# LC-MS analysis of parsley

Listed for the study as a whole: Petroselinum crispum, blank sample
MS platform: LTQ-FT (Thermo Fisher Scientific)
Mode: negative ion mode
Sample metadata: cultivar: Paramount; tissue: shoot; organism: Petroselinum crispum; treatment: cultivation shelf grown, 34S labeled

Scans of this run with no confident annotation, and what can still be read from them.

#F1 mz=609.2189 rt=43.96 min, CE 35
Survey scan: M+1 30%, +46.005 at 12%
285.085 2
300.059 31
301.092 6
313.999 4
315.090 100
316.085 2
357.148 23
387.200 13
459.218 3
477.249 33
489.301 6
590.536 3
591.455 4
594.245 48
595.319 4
Assigned ions: 477.249 C26H37O8-, 301.092 C13H17O8-. Tentative composition C29H37O14-.

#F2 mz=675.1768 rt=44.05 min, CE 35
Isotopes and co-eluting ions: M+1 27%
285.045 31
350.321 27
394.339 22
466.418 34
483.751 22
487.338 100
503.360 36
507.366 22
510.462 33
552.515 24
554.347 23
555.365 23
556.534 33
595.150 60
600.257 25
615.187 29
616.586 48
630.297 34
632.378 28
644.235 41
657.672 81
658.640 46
Tentative composition C28H35O19-. Much of the strong signal is not assigned to this ion.

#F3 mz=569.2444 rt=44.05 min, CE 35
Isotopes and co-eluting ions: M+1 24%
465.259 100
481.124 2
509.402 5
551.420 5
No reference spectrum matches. Candidate ion formulas, none certain: C37H33N2O4-, score 0.26.

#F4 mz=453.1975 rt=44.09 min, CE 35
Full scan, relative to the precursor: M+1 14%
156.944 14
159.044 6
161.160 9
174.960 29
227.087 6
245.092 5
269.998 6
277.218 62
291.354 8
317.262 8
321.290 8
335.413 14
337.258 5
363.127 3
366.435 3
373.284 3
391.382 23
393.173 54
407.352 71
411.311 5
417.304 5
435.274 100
Tentative composition C19H33O12-. Much of the strong signal is not assigned to this ion.

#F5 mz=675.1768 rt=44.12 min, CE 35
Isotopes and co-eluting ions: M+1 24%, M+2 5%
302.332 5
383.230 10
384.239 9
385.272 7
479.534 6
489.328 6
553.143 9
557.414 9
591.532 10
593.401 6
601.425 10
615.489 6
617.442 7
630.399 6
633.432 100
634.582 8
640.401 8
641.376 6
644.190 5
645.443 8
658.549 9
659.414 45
Tentative composition C28H35O19-. Much of the strong signal is not assigned to this ion.

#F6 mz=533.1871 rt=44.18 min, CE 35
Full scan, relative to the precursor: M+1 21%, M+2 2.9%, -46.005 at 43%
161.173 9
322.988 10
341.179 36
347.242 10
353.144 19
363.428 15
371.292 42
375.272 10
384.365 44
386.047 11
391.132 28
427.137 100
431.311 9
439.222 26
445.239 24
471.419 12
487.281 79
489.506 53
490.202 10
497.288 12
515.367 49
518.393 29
Tentative composition C23H33O14-. This ion alone may not settle the call. Much of the strong signal is not assigned to this ion.

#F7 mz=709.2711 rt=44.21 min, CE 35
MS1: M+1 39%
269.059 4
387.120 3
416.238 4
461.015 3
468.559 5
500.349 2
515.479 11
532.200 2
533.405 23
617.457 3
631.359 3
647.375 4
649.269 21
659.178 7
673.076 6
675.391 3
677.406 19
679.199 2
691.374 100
Tentative composition C34H45O16-. Much of the strong signal is not assigned to this ion.

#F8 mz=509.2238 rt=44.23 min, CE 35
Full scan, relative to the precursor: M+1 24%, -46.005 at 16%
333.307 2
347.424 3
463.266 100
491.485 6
Tentative composition C22H37O13-. This scan alone may not settle the call. Much of the strong signal is not assigned to this ion.

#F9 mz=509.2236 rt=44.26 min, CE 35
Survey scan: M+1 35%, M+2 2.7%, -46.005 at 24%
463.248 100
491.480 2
Tentative composition C22H37O13-. This scan alone may not settle the call. Much of the strong signal is not assigned to this ion.

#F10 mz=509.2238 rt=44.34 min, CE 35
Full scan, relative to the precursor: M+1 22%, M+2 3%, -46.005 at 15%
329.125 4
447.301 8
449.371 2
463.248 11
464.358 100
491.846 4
Tentative composition C22H37O13-. This scan alone may not settle the call. Much of the strong signal is not assigned to this ion.

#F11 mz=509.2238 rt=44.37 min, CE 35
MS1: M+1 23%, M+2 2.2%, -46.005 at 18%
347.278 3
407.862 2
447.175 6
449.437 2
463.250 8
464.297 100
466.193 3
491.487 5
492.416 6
Tentative composition C22H37O13-. This scan alone may not settle the call. Much of the strong signal is not assigned to this ion.

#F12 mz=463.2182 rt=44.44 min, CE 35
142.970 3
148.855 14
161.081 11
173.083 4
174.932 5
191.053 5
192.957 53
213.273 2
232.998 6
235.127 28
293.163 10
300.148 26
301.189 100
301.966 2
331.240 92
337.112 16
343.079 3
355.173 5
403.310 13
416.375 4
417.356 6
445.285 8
Tentative composition C21H35O11-. This ion alone may not settle the call. Much of the strong signal is not assigned to this ion. The spectrum may be mixed.

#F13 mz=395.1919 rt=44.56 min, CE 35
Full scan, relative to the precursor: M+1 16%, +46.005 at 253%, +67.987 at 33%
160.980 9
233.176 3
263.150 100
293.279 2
Tentative composition C17H31O10-. (p = 0.81)

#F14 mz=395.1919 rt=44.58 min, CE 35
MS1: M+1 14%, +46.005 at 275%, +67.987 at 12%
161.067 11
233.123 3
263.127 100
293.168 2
Tentative composition C17H31O10-. This scan alone may not settle the call.

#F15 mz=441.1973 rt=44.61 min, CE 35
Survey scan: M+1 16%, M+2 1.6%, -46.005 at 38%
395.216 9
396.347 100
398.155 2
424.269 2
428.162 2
Tentative composition C18H33O12-. This ion alone may not settle the call. Much of the strong signal is not assigned to this ion.

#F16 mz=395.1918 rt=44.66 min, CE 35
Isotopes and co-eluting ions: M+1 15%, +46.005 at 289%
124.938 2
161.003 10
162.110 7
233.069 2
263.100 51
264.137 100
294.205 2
Tentative composition C17H31O10-. This scan alone may not settle the call. (p = 0.79)

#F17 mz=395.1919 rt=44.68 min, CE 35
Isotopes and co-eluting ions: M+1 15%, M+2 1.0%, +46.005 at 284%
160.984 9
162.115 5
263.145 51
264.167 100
Tentative composition C17H31O10-. This scan alone may not settle the call. Much of the strong signal is not assigned to this ion.

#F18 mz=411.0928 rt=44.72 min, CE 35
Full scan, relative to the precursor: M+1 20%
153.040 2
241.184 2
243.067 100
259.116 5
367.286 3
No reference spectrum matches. Candidate ion formulas, none certain: C19H23O6S2-, score 0.23.

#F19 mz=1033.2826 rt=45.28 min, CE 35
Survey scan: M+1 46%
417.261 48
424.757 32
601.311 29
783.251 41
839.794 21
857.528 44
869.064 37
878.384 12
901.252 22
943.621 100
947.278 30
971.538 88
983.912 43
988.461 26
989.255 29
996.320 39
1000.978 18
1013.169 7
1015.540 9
Main product ions: 989.255 C45H49O25-, 901.252 C46H45O19-, 783.251 C39H43O17-. Tentative composition C47H53O26-. Much of the strong signal is not assigned to this ion.

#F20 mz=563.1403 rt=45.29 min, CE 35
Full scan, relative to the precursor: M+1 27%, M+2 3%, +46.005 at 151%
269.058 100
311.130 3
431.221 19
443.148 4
The ion is C26H27O14-. This scan alone may not settle the call.

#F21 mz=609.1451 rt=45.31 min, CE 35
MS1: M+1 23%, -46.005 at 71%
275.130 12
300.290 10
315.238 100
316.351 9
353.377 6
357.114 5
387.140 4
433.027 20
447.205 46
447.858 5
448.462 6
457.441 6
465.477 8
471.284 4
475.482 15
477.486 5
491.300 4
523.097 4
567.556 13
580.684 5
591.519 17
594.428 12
Tentative composition C27H29O16-. This scan alone may not settle the call. Much of the strong signal is not assigned to this ion.

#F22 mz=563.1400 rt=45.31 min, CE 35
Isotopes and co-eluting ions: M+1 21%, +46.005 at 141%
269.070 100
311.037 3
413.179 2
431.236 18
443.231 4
The ion is C26H27O14-. This scan alone may not settle the call. Much of the strong signal is not assigned to this ion.
